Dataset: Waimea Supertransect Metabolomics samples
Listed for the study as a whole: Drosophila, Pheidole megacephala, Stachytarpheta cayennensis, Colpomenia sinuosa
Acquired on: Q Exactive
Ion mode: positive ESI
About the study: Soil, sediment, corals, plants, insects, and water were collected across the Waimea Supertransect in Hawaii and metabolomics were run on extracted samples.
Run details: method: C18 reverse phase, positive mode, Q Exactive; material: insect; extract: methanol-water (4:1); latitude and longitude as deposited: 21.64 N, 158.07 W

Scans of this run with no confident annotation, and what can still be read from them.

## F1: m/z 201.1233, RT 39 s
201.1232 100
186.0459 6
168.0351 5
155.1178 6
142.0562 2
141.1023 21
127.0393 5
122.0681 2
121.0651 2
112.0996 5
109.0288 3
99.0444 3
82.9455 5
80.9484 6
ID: C9H17N2O3+; most likely C9H16N2O3 as [M+H]+. No structure assigned. (p = 0.78).
Annotated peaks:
m/z 201.1232 C9H17N2O3+ (precursor)
m/z 155.1178 C8H15N2O+ loss of CH2O2
m/z 141.1023 C7H13N2O+ loss of C2H4O2
m/z 127.0393 C6H7O3+ loss of C3H10N2
m/z 121.0651 C8H9O+ loss of CH8N2O2
m/z 109.0288 C6H5O2+ loss of C3H12N2O
m/z 99.0444 C5H7O2+

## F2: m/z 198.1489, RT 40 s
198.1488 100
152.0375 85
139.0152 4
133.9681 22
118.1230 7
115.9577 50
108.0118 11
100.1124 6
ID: Best ion formula, uncertain: C11H20NO2+. A better scan would help confirm this. Much of the strong signal is not assigned to this ion.

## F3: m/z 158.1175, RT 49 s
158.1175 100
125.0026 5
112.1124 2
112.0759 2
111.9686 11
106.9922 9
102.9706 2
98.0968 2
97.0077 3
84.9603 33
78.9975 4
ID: The ion is C8H16NO2+. This ion alone may not settle the call.

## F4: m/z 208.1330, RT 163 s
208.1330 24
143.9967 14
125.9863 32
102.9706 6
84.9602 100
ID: Best ion formula, uncertain: C12H18NO2+. This ion alone may not settle the call. Much of the strong signal is not assigned to this ion.

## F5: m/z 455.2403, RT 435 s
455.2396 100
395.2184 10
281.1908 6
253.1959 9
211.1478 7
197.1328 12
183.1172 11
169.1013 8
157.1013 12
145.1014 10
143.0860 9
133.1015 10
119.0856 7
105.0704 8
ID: Best ion formula, uncertain: C25H36NaO6+. (p = 0.80).
Annotated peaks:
m/z 455.2396 C25H36NaO6+ (precursor)
m/z 281.1908 C20H25O+
m/z 253.1959 C19H25+
m/z 211.1478 C16H19+
m/z 197.1328 C15H17+
m/z 183.1172 C14H15+
m/z 169.1013 C13H13+
m/z 157.1013 C12H13+
m/z 145.1014 C11H13+
m/z 143.0860 C11H11+
m/z 133.1015 C10H13+
m/z 119.0856 C9H11+
m/z 105.0704 C8H9+

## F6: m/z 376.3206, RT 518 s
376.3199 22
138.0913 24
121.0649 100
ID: Likely N-[2-(4-hydroxyphenyl)ethyl]hexadecanamide, CCCCCCCCCCCCCCCC(=O)NCCc1ccc(O)cc1 or a close isomer (C24H41NO2, [M+H]+). Class: Phenols. (p = 0.85).
Candidates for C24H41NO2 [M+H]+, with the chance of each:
N-[2-(4-hydroxyphenyl)ethyl]hexadecanamide, CCCCCCCCCCCCCCCC(=O)NCCc1ccc(O)cc1 49%
none of these 51%
Annotated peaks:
m/z 376.3199 C24H42NO2+ (precursor)
m/z 138.0913 C8H12NO+
m/z 121.0649 C8H9O+

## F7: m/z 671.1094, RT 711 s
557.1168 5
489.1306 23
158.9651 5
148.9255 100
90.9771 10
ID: Reads as inorganic or metal-containing ion. (p = 0.65)
